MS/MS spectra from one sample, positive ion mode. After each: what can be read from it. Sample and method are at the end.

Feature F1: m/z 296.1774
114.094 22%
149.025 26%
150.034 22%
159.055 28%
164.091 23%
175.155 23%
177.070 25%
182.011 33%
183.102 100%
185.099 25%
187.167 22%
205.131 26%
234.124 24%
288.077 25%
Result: No confident match or formula. Retention time: 1.6 min.

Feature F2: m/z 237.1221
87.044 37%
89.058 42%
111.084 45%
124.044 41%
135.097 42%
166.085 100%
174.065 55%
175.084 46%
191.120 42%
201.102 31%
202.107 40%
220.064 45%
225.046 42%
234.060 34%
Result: Neutral losses: 2 H2O to 201.102. By mass alone: 89.058 C4H9O2+, 87.044 C4H7O2+. Possible markers: 89.058 (polyethylene glycol unit). Retention time: 1.6 min.

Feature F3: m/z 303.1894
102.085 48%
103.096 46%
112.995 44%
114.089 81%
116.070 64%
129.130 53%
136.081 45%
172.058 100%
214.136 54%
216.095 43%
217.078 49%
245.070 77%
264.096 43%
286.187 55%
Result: By mass alone: 116.070 C5H10NO2+. Retention time: 1.7 min.

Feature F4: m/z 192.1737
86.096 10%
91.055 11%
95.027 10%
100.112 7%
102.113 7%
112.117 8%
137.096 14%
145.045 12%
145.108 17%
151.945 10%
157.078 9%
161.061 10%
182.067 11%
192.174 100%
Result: Ion formula probably C13H22N+. This spectrum alone may not be enough to confirm it. Retention time: 2.2 min.

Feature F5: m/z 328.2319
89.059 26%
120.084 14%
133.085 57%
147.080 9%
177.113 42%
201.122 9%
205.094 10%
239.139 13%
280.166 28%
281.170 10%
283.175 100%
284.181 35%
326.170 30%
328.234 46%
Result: Neutral losses: C2H7N to 283.175. By mass alone: 89.059 C4H9O2+. Possible markers: 89.059 (polyethylene glycol unit). Retention time: 2.3 min.

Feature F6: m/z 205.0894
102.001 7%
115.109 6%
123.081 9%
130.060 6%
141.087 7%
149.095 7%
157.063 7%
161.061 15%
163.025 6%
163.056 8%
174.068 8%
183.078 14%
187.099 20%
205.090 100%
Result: No annotation. Retention time: 2.5 min.

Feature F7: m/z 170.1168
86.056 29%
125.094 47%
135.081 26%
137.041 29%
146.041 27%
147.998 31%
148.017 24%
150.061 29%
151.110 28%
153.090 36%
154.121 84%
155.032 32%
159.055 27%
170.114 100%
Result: Neutral losses: NH3 to 153.090. Retention time: 2.6 min.

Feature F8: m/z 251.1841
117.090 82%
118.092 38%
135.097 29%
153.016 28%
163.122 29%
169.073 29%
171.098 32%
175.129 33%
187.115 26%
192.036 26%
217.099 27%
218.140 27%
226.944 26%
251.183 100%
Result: By mass alone: 163.122 C10H15N2+. Retention time: 2.9 min.

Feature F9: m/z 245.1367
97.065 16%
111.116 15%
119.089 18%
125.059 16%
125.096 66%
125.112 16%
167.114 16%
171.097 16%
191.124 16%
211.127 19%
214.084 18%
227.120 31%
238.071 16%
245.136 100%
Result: Ion formula probably C12H21O5+. This scan alone may not settle the call. Much of the strong signal is not assigned to this ion. Retention time: 2.9 min.

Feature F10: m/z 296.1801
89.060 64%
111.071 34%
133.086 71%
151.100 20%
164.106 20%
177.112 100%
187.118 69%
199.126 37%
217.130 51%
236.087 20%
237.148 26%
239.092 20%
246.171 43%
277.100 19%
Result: By mass alone: 89.060 C4H9O2+. Possible markers: 89.060 (polyethylene glycol unit). Retention time: 3.0 min.

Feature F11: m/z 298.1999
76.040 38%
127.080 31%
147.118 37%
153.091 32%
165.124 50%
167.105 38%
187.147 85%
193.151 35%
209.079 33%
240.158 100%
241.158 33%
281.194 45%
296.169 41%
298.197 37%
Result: Ion formula probably C16H28NO4+. Much of the strong signal is not assigned to this ion. Retention time: 3.2 min.

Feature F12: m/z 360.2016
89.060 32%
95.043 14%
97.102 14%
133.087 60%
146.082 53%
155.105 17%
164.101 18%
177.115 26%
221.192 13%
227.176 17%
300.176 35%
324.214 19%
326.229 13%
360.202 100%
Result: By mass alone: 146.082 C6H12NO3+, 89.060 C4H9O2+. Possible markers: 89.060 (polyethylene glycol unit). Retention time: 3.2 min.

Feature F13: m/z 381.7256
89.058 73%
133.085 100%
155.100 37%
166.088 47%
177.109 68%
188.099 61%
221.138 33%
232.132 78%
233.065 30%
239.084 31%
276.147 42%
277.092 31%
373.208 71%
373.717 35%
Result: By mass alone: 89.058 C4H9O2+. Possible markers: 89.058 (polyethylene glycol unit). Retention time: 3.2 min.

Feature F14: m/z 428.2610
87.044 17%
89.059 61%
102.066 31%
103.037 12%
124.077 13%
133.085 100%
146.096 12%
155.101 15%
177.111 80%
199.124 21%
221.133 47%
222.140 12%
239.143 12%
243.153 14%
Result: By mass alone: 146.096 C10H12N+, 89.059 C4H9O2+, 87.044 C4H7O2+. Possible markers: 89.059 (polyethylene glycol unit). Retention time: 3.4 min.

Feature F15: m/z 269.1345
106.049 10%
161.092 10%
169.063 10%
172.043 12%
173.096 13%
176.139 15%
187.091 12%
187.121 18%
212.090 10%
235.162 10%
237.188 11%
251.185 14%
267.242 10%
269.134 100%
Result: Ion formula probably C12H22NaO5+. Another ion of the same compound would help confirm this. Retention time: 3.4 min.

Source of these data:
Source: Homo sapiens
Mass spectrometer: maXis
Preparation in this study: Moist swabs (50% ethanol) extracted in ethanol-water 1:1; reverse phase C18 LC, positive electrospray on a maXis Impact HD QTOF; amitriptyline as internal standard.
Study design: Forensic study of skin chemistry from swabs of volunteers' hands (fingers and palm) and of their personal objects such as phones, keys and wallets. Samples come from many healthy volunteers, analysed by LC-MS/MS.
Extract: ethanol-water (1:1)
Method: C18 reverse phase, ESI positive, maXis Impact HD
Material: skin swab, ring finger
Clinical group: healthy
Data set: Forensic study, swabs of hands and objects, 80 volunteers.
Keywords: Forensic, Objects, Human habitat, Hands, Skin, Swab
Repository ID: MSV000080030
